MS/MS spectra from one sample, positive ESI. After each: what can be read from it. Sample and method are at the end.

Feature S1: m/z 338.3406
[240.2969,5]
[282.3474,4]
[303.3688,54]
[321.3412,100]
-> Ion formula probably C22H44NO+. Observed at 14.0 min.

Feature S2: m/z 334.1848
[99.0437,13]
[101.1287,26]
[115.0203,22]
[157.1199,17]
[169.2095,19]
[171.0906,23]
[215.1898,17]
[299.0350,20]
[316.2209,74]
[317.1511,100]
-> Ion formula probably C15H28NO7+. A better scan would help confirm this. Observed at 14.0 min.

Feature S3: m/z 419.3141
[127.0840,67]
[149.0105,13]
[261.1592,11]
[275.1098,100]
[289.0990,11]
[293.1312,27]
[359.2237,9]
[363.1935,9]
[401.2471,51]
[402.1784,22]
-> Ion formula probably C26H43O4+. A better scan would help confirm this. Much of the strong signal is not assigned to this ion. Observed at 13.9 min.

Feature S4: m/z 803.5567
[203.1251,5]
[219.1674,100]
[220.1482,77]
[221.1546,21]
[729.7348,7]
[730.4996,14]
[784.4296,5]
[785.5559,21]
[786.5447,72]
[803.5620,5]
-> Ion formula probably C48H73N4O6+. What was isolated is the M+2 isotope of that ion. Observed at 14.7 min.

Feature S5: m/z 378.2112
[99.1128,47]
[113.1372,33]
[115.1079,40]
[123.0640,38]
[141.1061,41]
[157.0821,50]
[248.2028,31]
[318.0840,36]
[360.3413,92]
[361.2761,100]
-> Not annotated. Observed at 15.1 min.

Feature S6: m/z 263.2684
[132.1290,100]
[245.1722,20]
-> Ion formula probably C14H35N2O2+. A better scan would help confirm this. Much of the strong signal is not assigned to this ion. Observed at 14.4 min.

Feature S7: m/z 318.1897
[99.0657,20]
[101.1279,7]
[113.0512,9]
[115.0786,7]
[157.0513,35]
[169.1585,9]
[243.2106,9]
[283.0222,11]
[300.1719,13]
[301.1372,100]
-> Ion formula C15H28NO6+; adduct and structure open. A better scan would help confirm this. Much of the strong signal is not assigned to this ion. Observed at 13.9 min.

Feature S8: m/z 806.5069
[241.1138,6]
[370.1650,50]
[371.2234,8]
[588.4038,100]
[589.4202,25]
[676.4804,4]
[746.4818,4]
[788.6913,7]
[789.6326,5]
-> Ion formula probably C48H69N3NaO6+. A better scan would help confirm this. Observed at 14.7 min.
Peak assignments: 588.4038 = C38H54NO4+ | 370.1650 = C21H24NO5+
Structure candidates for C48H69N3O6 [M+Na]+, most likely first: Irganox 3114, CC(C)(C)c1cc(Cn2c(=O)n(Cc3cc(C(C)(C)C)c(O)c(C(C)(C)C)c3)c(=O)n(Cc3cc(C(C)(C)C)c(O)c(C(C)(C)C)c3)c2=O)cc(C(C)(C)C)c1O 0.24 | not listed 0.76

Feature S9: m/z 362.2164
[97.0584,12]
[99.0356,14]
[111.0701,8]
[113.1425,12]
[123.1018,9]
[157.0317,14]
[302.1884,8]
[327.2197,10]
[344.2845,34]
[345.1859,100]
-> Ion formula C17H32NO7+; adduct and structure open. A better scan would help confirm this. Observed at 15.2 min.

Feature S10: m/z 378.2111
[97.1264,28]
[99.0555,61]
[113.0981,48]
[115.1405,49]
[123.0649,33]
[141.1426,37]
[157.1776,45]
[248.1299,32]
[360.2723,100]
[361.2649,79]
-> Small ions: 123.0649 C4H11O4+, 99.0555 C4H7N2O+. Observed at 15.5 min.

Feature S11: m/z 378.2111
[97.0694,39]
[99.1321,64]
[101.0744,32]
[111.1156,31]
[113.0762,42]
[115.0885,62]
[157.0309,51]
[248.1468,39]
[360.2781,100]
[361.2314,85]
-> Ion formula probably C17H32NO8+. A better scan would help confirm this. Observed at 13.2 min.

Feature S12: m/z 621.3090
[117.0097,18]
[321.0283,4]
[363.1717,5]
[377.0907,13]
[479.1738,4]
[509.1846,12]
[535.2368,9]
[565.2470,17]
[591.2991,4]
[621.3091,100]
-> C33H51O7P2+; most likely C33H50O7P2 as [M+H]+. No structure assigned. A better scan would help confirm this. Observed at 13.0 min.
Peak assignments: 621.3091 = C33H51O7P2+ (precursor) | 591.2991 = C32H49O6P2+ (CH2O lost) | 565.2470 = C29H43O7P2+ (C4H8 lost) | 535.2368 = C28H41O6P2+ (C5H10O lost) | 509.1846 = C25H35O7P2+ (C8H16 lost) | 479.1738 = C24H33O6P2+ (C9H18O lost) | 377.0907 = C15H23O7P2+ | 363.1717 = C20H28O4P+ | 321.0283 = C11H15O7P2+
Structure candidates for C33H50O7P2 [M+H]+, most likely first: CC(C)(C)c1ccc(OP2OCC3(CO2)COP(=O)(Oc2ccc(C(C)(C)C)cc2C(C)(C)C)OC3)c(C(C)(C)C)c1 0.29 | CC(C)(C)c1ccc(OP2(=O)OCC3(CO2)COP(=O)(c2ccc(C(C)(C)C)cc2C(C)(C)C)OC3)c(C(C)(C)C)c1 (in silico) 0.03 | not listed 0.68

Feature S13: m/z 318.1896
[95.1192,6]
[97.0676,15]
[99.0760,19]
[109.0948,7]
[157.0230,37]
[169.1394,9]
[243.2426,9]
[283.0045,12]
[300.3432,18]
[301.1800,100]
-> Ion formula C15H28NO6+; adduct and structure open. A better scan would help confirm this. Much of the strong signal is not assigned to this ion. Observed at 14.9 min.

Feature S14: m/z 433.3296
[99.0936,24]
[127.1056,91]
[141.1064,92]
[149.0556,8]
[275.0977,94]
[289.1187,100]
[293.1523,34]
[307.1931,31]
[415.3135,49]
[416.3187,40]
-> Ion formula probably C27H45O4+. A better scan would help confirm this. Much of the strong signal is not assigned to this ion. Observed at 14.4 min.

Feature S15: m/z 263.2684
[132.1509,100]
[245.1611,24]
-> Ion formula probably C14H35N2O2+. A better scan would help confirm this. Much of the strong signal is not assigned to this ion. Observed at 13.6 min.

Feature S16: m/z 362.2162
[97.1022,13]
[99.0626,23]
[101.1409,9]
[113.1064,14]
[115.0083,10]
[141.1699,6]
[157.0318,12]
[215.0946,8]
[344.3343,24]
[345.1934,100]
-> Ion formula C17H32NO7+; adduct and structure open. A better scan would help confirm this. Observed at 13.4 min.

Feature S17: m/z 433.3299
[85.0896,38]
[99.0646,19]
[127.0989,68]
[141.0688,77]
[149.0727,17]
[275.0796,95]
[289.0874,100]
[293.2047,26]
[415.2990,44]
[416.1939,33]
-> Ion formula probably C27H45O4+. A better scan would help confirm this. Much of the strong signal is not assigned to this ion. Observed at 14.9 min.

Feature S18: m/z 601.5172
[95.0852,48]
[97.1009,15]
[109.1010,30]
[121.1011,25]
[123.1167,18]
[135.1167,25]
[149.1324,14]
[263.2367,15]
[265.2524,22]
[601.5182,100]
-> C39H69O4+; most likely C39H70O5 as [M+H-H2O]+. No structure assigned. Observed at 15.4 min.
Peak assignments: 601.5182 = C39H69O4+ (precursor) | 265.2524 = C18H33O+ | 263.2367 = C18H31O+ | 149.1324 = C11H17+ | 135.1167 = C10H15+ | 123.1167 = C9H15+ | 121.1011 = C9H13+ | 109.1010 = C8H13+ | 97.1009 = C7H13+ | 95.0852 = C7H11+

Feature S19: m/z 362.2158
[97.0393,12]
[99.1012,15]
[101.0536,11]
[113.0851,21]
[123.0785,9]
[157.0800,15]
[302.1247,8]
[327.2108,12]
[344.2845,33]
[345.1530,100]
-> Ion formula C17H32NO7+; adduct and structure open. A better scan would help confirm this. Observed at 14.7 min.

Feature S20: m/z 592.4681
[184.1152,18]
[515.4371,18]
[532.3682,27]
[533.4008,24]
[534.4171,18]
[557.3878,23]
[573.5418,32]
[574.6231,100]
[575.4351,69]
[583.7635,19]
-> Ion formula C32H67NO6P+; adduct and structure open. A better scan would help confirm this. Observed at 14.7 min.

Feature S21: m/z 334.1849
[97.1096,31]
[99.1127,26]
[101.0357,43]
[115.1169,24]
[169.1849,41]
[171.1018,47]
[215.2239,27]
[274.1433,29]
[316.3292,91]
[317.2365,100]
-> Small ions: 171.1018 C9H15O3+. Observed at 14.8 min.

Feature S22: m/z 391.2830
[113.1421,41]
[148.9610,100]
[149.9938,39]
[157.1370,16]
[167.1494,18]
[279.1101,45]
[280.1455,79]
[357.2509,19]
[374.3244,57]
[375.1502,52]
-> Ion formula probably C24H39O4+. A better scan would help confirm this. Much of the strong signal is not assigned to this ion. Observed at 13.4 min.

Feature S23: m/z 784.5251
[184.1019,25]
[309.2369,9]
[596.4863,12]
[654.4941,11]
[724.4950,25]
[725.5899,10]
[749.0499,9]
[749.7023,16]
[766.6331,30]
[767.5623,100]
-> Ion formula probably C46H75NO7P+. A better scan would help confirm this. Much of the strong signal is not assigned to this ion. Observed at 14.6 min.

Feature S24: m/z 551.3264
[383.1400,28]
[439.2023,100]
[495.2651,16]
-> [M+H]+ of C34H47O4P; best candidate, uncertain: bis(2,4-ditert-butylphenyl) phenyl phosphate, CC(C)(C)c1ccc(OP(=O)(Oc2ccccc2)Oc2ccc(C(C)(C)C)cc2C(C)(C)C)c(C(C)(C)C)c1. Likely class: Organic phosphoric acids and derivatives. Observed at 15.2 min.
Peak assignments: 495.2651 = C30H40O4P+ (C4H8 lost) | 439.2023 = C26H32O4P+ (C8H16 lost) | 383.1400 = C22H24O4P+ (C12H24 lost)
Structure candidates for C34H47O4P [M+H]+, most likely first: bis(2,4-ditert-butylphenyl) phenyl phosphate, CC(C)(C)c1ccc(OP(=O)(Oc2ccccc2)Oc2ccc(C(C)(C)C)cc2C(C)(C)C)c(C(C)(C)C)c1 0.55 | not listed 0.45

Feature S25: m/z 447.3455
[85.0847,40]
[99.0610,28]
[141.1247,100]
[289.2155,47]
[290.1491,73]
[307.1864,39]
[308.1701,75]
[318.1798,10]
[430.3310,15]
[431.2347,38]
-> Ion formula probably C28H47O4+. Much of the strong signal is not assigned to this ion. Observed at 15.1 min.

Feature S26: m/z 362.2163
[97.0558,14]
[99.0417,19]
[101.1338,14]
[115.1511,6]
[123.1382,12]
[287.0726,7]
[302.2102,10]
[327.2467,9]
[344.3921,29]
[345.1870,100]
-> Ion formula C17H32NO7+; adduct and structure open. A better scan would help confirm this. Observed at 13.9 min.

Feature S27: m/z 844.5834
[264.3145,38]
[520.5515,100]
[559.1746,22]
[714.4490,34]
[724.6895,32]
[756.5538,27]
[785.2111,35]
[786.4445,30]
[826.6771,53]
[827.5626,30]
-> Ion formula probably C49H83NO8P+. A better scan would help confirm this. Observed at 14.5 min.

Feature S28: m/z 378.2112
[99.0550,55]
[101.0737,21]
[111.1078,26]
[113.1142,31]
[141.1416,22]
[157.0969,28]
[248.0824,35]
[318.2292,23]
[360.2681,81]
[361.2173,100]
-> Small ions: 157.0969 C7H13N2O2+, 99.0550 C4H7N2O+. Observed at 14.6 min.

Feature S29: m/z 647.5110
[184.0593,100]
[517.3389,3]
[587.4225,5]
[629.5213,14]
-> Ion formula C35H72N2O6P+; adduct and structure open. A better scan would help confirm this. Observed at 13.8 min.

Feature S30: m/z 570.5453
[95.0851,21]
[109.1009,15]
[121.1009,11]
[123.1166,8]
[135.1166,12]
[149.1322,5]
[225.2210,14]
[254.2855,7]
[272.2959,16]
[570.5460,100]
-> Small ions: 149.1322 C11H17+, 135.1166 C10H15+, 123.1166 C9H15+, 121.1009 C9H13+, 109.1009 C8H13+, 95.0851 C7H11+. Observed at 15.6 min.

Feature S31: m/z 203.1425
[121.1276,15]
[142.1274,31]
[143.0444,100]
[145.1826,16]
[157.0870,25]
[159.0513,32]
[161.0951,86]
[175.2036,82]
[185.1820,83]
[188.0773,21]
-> Precursor loses C3H6 to 161.0951. Observed at 14.5 min.

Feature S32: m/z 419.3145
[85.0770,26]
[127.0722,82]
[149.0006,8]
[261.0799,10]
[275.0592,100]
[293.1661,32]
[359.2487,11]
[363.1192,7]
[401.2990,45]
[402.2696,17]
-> Ion formula probably C26H43O4+. Much of the strong signal is not assigned to this ion. Observed at 13.3 min.

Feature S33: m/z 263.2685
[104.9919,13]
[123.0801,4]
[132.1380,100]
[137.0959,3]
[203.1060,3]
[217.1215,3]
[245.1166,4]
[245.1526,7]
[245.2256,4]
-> Ion formula probably C14H35N2O2+. Observed at 14.0 min.
Peak assignments: 132.1380 = C7H18NO+ (C7H17NO lost)

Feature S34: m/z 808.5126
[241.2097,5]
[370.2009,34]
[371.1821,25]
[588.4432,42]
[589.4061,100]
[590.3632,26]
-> Ion formula probably C48H69N3NaO6+. What was isolated is the M+2 isotope of that ion. Observed at 14.6 min.

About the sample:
Organism: Homo sapiens
MS platform: LTQ Velos ETD
Sample: method: LC-MS/MS lipidomics positive mode; clinical group: reference population, no known metabolic disease; material: blood plasma
Data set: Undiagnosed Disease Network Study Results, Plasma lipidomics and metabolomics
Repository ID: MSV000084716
